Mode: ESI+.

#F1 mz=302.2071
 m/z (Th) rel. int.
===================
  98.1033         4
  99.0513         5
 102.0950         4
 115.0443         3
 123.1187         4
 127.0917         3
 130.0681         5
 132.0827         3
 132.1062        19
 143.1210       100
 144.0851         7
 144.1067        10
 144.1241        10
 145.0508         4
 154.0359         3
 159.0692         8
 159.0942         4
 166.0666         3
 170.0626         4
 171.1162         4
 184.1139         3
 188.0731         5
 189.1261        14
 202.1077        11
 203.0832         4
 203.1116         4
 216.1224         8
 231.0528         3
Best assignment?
Ion C14H28N3O4+, likely [M+H]+ of C14H27N3O4; structure open. Some main peaks are unassigned, so the spectrum may be mixed. It comes off at 174 s.

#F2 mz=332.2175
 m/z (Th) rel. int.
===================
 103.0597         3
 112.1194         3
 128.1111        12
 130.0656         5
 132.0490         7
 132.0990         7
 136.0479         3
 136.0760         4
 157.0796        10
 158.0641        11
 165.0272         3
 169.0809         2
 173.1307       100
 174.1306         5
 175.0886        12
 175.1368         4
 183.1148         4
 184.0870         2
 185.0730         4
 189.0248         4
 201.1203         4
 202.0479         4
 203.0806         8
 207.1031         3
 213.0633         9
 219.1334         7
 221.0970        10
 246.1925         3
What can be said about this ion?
Ion C15H30N3O5+, likely [M+H]+ of C15H29N3O5; structure open. Confidence 0.83. It comes off at 177 s.
Peak assignments: 175.0886 C10H11N2O+; 173.1307 C8H17N2O2+; 136.0760 C8H10NO+; 130.0656 C9H8N+
Structure candidates for C15H29N3O5 [M+H]+, most likely first: Thr-Val-Leu, CC(C)CC(NC(=O)C(NC(=O)C(N)C(C)O)C(C)C)C(=O)O: 14%; Ser-Leu-Leu, CC(C)CC(NC(=O)C(CC(C)C)NC(=O)C(N)CO)C(=O)O: 14%; Ser-Ile-Ile, CCC(C)C(NC(=O)C(NC(=O)C(N)CO)C(C)CC)C(=O)O: 9%; Ser-Ile-Leu, CCC(C)C(NC(=O)C(N)CO)C(=O)NC(CC(C)C)C(=O)O: 8%; Ser-Leu-Ile, CCC(C)C(NC(=O)C(CC(C)C)NC(=O)C(N)CO)C(=O)O: 5%; none of these: 50%

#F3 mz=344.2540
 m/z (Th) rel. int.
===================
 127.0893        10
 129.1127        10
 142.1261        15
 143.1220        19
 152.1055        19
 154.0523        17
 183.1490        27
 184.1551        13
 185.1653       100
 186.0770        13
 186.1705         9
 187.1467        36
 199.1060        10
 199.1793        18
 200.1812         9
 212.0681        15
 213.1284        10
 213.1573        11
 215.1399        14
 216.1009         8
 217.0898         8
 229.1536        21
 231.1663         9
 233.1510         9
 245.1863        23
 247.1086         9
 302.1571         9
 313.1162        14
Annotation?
Ion C17H34N3O4+, likely [M+H]+ of C17H33N3O4; structure open. It comes off at 180 s.

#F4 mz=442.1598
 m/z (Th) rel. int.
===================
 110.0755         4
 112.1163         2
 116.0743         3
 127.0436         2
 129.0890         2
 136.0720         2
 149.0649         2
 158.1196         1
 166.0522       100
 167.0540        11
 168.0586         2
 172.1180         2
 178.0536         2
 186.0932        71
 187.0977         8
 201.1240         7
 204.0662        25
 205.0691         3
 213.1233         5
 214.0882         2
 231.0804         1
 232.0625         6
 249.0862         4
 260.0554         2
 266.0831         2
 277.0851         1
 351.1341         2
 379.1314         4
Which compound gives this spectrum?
Formula candidates: C22H24N3O7+ 0.36. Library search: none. It comes off at 180 s.

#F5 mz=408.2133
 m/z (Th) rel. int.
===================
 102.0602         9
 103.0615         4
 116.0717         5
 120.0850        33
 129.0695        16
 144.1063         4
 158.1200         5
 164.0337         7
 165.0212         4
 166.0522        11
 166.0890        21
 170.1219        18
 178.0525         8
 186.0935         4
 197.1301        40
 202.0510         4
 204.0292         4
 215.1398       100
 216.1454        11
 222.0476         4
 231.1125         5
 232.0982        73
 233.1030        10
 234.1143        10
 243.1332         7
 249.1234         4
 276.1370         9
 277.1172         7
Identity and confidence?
[M+H]+ of C20H29N3O6; a weak lead is Glu-Ile-Phe, CCC(C)C(NC(=O)C(N)CCC(=O)O)C(=O)NC(Cc1ccccc1)C(=O)O or something close to it. Confidence 0.52. It comes off at 182 s.
Peak assignments: 276.1370 C14H18N3O3+; 249.1234 C13H17N2O3+; 234.1143 C13H16NO3+; 232.0982 C13H14NO3+; 231.1125 C13H15N2O2+; 215.1398 C10H19N2O3+; 204.0292 C10H6NO4+; 197.1301 C10H17N2O2+; 166.0522 C11H6N2+•; 129.0695 C10H9+; 116.0717 C5H10NO2+
Structure candidates for C20H29N3O6 [M+H]+, most likely first: Glu-Ile-Phe, CCC(C)C(NC(=O)C(N)CCC(=O)O)C(=O)NC(Cc1ccccc1)C(=O)O: 23%; Glu-Leu-Phe, CC(C)CC(NC(=O)C(N)CCC(=O)O)C(=O)NC(Cc1ccccc1)C(=O)O: 5%; none of these: 72%

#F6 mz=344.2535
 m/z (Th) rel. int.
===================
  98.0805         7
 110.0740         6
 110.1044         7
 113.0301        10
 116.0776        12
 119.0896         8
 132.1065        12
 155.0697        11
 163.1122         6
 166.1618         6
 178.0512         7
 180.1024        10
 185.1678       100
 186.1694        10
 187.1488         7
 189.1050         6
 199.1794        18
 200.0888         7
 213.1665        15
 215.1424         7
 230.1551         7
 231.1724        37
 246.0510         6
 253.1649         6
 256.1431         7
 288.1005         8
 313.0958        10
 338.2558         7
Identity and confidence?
The ion is C17H34N3O4+. Some main peaks are unassigned, so the spectrum may be mixed. It comes off at 184 s.

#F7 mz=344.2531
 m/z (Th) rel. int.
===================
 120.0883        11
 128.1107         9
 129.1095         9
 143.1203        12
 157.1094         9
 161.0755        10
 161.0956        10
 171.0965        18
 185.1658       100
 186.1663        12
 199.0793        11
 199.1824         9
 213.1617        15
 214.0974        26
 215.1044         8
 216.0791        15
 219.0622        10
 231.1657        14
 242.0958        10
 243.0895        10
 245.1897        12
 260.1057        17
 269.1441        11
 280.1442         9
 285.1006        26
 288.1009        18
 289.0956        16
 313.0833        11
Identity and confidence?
Tentative composition C17H34N3O4+. A better scan would help confirm this. Some main peaks are unassigned, so the spectrum may be mixed. It comes off at 186 s.

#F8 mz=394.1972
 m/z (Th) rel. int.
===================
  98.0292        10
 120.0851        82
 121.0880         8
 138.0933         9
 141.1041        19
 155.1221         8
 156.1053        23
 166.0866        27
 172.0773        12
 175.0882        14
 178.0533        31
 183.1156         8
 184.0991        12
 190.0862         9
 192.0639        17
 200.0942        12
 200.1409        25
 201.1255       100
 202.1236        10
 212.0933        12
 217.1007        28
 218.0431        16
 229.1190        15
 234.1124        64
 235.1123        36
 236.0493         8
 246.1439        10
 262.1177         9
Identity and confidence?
[M+H]+ of C19H27N3O6; a weak lead is Asp-Leu-Phe, CC(C)CC(NC(=O)C(N)CC(=O)O)C(=O)NC(Cc1ccccc1)C(=O)O or something close to it. Confidence 0.52. It comes off at 189 s.
Peak assignments: 235.1123 C17H15O+; 234.1124 C13H16NO3+; 229.1190 C10H17N2O4+; 218.0431 C6H8N3O6+; 217.1007 C17H13+; 212.0933 C10H14NO4+; 202.1236 C13H16NO+; 201.1255 C9H17N2O3+; 200.1409 C9H18N3O2+; 200.0942 C9H14NO4+; 190.0862 C11H12NO2+; 184.0991 C9H14NO3+; 175.0882 C10H11N2O+; 172.0773 C11H10NO+; 166.0866 C9H12NO2+; 141.1041 C7H13N2O+; 138.0933 C8H12NO+

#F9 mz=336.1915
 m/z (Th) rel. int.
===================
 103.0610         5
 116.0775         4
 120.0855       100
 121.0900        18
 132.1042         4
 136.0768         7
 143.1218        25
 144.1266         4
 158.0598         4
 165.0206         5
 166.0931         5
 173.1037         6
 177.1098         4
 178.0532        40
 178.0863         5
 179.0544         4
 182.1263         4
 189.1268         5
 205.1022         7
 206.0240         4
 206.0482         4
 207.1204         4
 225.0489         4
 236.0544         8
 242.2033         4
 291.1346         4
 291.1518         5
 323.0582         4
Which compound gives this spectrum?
Ion C17H26N3O4+, likely [M+H]+ of C17H25N3O4; structure open. Some main peaks are unassigned, so the spectrum may be mixed. It comes off at 191 s.

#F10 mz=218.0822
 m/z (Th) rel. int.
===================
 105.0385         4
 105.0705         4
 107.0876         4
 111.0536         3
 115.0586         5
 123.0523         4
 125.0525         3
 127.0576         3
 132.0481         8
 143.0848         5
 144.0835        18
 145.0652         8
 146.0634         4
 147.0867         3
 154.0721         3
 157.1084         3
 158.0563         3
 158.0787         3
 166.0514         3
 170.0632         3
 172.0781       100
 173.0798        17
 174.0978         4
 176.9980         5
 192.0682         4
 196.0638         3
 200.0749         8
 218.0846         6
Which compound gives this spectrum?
Neutral losses: CH2O2 to 172.0781, C2H2O3 to 144.0835. No confident formula. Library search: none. It comes off at 197 s.

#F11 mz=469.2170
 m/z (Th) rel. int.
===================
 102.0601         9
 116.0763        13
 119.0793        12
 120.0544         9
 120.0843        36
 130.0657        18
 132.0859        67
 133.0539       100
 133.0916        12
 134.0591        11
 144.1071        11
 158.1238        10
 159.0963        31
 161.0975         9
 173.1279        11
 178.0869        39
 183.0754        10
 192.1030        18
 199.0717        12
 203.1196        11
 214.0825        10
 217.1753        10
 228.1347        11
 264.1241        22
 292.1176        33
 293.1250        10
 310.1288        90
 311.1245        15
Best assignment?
Tentative composition C22H33N2O9+. Confidence 0.58. It comes off at 204 s.
Peak assignments: 311.1245 C14H19N2O6+; 310.1288 C15H20NO6+; 293.1250 C12H21O8+; 264.1241 C14H18NO4+; 203.1196 C12H15N2O+; 199.0717 C8H11N2O4+; 192.1030 C11H14NO2+; 178.0869 C10H12NO2+; 161.0975 C11H13O+; 133.0539 C8H7NO+•; 130.0657 C9H8N+
Structure candidates for C22H32N2O9 [M+H]+, most likely first: CC(C)C(=O)OCc1ccc(NC(=O)C(C)N)cc1CCC1OC(C(=O)O)C(O)C(O)C1O: 20%; none of these: 80%

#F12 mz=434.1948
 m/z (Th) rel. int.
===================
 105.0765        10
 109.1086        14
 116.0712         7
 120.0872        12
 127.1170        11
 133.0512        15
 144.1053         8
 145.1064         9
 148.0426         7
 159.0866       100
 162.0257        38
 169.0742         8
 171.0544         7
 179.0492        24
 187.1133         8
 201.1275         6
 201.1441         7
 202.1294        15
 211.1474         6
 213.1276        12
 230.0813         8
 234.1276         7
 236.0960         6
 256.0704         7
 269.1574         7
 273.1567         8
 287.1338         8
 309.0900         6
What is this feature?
The ion is C18H32N3O7S+. A better scan would help confirm this. It comes off at 206 s.

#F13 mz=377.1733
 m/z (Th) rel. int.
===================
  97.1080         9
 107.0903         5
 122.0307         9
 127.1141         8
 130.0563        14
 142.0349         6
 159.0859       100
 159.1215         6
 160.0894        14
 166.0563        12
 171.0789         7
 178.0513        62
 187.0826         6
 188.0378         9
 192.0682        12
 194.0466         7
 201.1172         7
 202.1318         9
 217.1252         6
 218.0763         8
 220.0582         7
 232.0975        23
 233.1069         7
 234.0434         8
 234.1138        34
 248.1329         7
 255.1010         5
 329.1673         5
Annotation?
Tentative composition C19H25N2O6+. A better scan would help confirm this. It comes off at 207 s.

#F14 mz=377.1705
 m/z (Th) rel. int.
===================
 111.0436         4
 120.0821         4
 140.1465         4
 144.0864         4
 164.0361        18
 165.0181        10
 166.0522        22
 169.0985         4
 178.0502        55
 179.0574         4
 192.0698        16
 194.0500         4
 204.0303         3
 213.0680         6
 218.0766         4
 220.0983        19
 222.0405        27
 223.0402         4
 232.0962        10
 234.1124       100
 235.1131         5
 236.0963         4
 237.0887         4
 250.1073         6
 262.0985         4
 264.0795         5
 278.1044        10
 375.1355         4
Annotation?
Ion C19H25N2O6+, likely [M+H]+ of C19H24N2O6; structure open. A better scan would help confirm this. Confidence 0.72. It comes off at 223 s.
Peak assignments: 278.1044 C14H16NO5+; 250.1073 C13H16NO4+; 234.1124 C13H16NO3+; 222.0405 C10H8NO5+; 220.0983 C12H14NO3+; 213.0680 C12H9N2O2+; 192.0698 C13H8N2+•; 179.0574 C6H11O6+; 178.0502 C9H8NO3+; 166.0522 C11H6N2+•; 165.0181 C8H5O4+; 164.0361 C8H6NO3+
Structure candidates for C19H24N2O6 [M+H]+, most likely first: CC(C)CC(C(=O)N1CCCC1C(=O)O)N1Cc2c(O)cc(O)cc2C1=O (in silico): 13%; none of these: 87%

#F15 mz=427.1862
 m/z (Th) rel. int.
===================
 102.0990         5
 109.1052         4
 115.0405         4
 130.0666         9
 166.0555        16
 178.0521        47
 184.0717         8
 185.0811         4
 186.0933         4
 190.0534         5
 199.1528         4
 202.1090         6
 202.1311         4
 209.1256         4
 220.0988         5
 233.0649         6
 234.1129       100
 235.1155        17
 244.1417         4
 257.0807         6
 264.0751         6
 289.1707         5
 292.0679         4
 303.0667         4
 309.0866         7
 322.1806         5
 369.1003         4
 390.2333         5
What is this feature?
Ion C23H27N2O6+, likely [M+H]+ of C23H26N2O6; structure open. Confidence 0.78. It comes off at 227 s.
Peak assignments: 322.1806 C21H24NO2+; 309.0866 C17H13N2O4+; 289.1707 C20H21N2+; 257.0807 C15H13O4+; 234.1129 C13H16NO3+; 220.0988 C12H14NO3+; 202.1090 C9H16NO4+; 186.0933 C12H12NO+; 185.0811 C9H13O4+; 178.0521 C9H8NO3+; 130.0666 C9H8N+; 115.0405 C5H7O3+

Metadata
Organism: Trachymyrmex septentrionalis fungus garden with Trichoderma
MS platform: impact
Preparation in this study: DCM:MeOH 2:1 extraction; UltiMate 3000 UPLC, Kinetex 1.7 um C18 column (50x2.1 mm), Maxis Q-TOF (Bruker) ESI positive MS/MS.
Sample metadata: extract: dichloromethane-methanol 2:1; material: fungus garden; treatment: Trichoderma sp. JKS1879
Project: Trachymyrmex septentrionalis fungus garden colonized with Trichoderma sp JKS1879 JKS1921 and JKS1884
Tags: Fungus garden, Trichoderma
